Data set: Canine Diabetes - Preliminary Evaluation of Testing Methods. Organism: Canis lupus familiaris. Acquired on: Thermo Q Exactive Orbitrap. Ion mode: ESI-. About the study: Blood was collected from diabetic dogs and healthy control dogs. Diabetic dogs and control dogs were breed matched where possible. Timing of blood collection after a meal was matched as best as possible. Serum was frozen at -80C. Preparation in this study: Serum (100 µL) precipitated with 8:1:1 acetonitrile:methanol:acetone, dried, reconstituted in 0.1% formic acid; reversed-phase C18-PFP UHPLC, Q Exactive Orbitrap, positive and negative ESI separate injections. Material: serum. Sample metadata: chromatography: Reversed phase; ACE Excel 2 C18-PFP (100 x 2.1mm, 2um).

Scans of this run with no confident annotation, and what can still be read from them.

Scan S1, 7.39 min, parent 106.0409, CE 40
59.9574 23
64.0187 63 C4H2N-
65.0140 131 C3HN2-
65.9980 30
92.0844 64
106.0409 999 C5H4N3- (precursor)
Call: Best ion formula, uncertain: C5H4N3-.

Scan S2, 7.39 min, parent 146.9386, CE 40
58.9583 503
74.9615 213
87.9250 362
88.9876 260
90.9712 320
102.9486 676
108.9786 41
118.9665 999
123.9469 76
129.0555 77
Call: Reads as inorganic or metal-containing ion. The spectrum may be mixed.

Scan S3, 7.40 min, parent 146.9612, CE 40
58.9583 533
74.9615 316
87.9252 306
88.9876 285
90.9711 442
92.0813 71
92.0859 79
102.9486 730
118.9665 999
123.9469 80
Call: Reads as inorganic or metal-containing ion. The spectrum may be mixed.

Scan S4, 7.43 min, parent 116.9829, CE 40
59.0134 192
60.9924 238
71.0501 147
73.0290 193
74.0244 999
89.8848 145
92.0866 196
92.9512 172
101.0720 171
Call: C3HO5-; most likely C3H2O5 as [M-H]-. No structure assigned. Much of the strong signal is not assigned to this ion.

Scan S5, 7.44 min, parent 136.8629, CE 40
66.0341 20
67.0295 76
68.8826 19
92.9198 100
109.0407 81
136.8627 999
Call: Reads as inorganic or metal-containing ion. A better scan would help confirm this.

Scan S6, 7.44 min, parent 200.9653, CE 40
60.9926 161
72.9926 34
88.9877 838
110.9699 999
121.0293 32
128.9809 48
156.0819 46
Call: Reads as inorganic or metal-containing ion.

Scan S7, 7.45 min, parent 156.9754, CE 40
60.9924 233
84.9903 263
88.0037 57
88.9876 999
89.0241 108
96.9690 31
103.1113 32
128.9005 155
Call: Probably not a sample metabolite as such: magnesium adduct ion, MgC5H2O3Na-.

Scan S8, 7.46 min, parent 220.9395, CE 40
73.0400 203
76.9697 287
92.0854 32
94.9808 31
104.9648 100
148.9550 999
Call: Reads as inorganic or metal-containing ion.

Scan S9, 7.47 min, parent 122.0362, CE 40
61.9878 507
67.0295 300 C3H3N2-
79.0298 247 C4H3N2-
82.0168 288 C3H2N2O-•
88.0495 207
92.0814 236
95.0248 468 C4H3N2O-
122.0355 999 C5H4N3O- (precursor)
Call: Best ion formula, uncertain: C5H4N3O-. A better scan would help confirm this.

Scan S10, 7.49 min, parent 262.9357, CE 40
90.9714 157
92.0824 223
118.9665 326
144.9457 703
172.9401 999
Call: Reads as inorganic or metal-containing ion.

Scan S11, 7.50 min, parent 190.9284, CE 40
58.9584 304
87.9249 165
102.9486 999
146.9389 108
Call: Reads as inorganic or metal-containing ion.

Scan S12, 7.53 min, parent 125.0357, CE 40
67.0298 999 C3H3N2-
79.0842 633
92.0819 879
98.0248 952 C4H4NO2-
Call: C5H5N2O2-; most likely C5H6N2O2 as [M-H]-. No structure assigned.
Chance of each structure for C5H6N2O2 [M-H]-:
  1-Imidazoleacetic acid, O=C(O)Cn1ccnc1 36%
  not listed 64%

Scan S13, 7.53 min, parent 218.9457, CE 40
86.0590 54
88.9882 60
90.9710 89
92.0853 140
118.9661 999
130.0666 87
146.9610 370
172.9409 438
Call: Reads as inorganic or metal-containing ion.

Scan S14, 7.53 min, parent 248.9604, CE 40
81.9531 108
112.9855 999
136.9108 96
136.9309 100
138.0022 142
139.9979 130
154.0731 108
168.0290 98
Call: Reads as inorganic or metal-containing ion. A better scan would help confirm this.

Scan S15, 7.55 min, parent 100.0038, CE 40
72.9925 999 C2HO3-
100.0037 275 C3H2NO3- (precursor)
Call: C3H2NO3-; most likely C3H3NO3 as [M-H]-. No structure assigned. A better scan would help confirm this.
Chance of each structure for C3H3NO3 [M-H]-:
  4-hydroxy-2H-1,2-oxazol-5-one, O=c1o[nH]cc1O 7%
  2-cyano-2-hydroxyacetic acid, N#CC(O)C(=O)O (in silico) 4%
  not listed 89%

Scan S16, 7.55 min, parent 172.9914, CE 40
79.9569 128
93.0344 999 C6H5O- from *Oc1ccccc1
128.8783 57
172.9914 275 C6H5O4S- (precursor)
Call: Likely Phenylsulfate, O=S(=O)(O)Oc1ccccc1 (C6H6O4S, [M-H]-). Likely class: Organic sulfuric acids and derivatives.
Chance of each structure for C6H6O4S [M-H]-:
  Phenylsulfate, O=S(=O)(O)Oc1ccccc1 80%
  O-phenolsulfonic acid, O=S(=O)(O)c1ccccc1O 3%
  not listed 17%

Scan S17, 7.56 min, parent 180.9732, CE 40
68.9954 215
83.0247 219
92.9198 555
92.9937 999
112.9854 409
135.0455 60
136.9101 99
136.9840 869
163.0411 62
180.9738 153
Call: Reads as inorganic or metal-containing ion.

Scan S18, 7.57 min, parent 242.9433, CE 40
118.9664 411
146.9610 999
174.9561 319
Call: Reads as inorganic or metal-containing ion.

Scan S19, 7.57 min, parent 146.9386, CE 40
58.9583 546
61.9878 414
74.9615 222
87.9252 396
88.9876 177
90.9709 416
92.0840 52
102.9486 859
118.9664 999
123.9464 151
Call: Reads as inorganic or metal-containing ion. The spectrum may be mixed.

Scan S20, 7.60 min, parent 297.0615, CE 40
52.8963 124
57.0339 178 C3H5O-
72.9928 207 C2HO3-
82.9349 127
85.0292 999 C4H5O2-
92.0862 224
103.9743 128
113.0244 325 C5H5O3-
121.0299 271 C7H5O2-
222.9961 143
Call: C13H13O8-; most likely C13H14O8 as [M-H]-. No structure assigned.
Chance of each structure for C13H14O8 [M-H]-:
  Benzoyl glucuronide, O=C(OC1OC(C(=O)O)C(O)C(O)C1O)c1ccccc1 42%
  O=Cc1ccc(OC2OC(C(=O)O)C(O)C(O)C2O)cc1 (in silico) 6%
  not listed 52%

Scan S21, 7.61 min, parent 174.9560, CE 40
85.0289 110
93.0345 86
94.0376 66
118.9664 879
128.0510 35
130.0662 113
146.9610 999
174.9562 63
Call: Probably not a sample metabolite as such: calcium adduct ion, CaC3H3O6-.

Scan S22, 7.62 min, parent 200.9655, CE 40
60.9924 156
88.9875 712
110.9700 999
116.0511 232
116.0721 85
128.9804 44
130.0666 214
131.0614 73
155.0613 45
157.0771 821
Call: Reads as inorganic or metal-containing ion. A better scan would help confirm this.

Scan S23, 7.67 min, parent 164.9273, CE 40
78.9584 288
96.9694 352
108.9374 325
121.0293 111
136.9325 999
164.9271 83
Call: Reads as inorganic or metal-containing ion.

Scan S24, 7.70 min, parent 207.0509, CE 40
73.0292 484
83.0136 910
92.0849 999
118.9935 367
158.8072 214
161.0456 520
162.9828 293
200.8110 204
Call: The ion is C7H11O7-. Much of the strong signal is not assigned to this ion.

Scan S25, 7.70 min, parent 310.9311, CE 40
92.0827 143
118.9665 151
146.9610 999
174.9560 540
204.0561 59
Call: Reads as inorganic or metal-containing ion. A better scan would help confirm this.

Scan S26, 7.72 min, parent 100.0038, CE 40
72.9927 999 C2HO3-
100.0037 280 C3H2NO3- (precursor)
Call: C3H2NO3-; most likely C3H3NO3 as [M-H]-. No structure assigned. A better scan would help confirm this.
Chance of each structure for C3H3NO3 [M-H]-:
  2-cyano-2-hydroxyacetic acid, N#CC(O)C(=O)O (in silico) 11%
  4-hydroxy-2H-1,2-oxazol-5-one, O=c1o[nH]cc1O 3%
  not listed 86%

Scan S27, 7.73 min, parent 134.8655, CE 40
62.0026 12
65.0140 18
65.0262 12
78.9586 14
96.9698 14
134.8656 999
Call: Reads as inorganic or metal-containing ion. A better scan would help confirm this.

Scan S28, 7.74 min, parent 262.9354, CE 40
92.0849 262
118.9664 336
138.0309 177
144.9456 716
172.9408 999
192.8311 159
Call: Reads as inorganic or metal-containing ion.

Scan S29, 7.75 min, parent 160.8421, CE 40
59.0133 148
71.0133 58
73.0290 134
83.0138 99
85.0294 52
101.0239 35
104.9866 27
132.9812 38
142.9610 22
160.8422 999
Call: Unknown.

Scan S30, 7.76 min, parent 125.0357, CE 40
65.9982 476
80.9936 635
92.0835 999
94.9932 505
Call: The ion is C5H5N2O2-. A better scan would help confirm this. Much of the strong signal is not assigned to this ion.
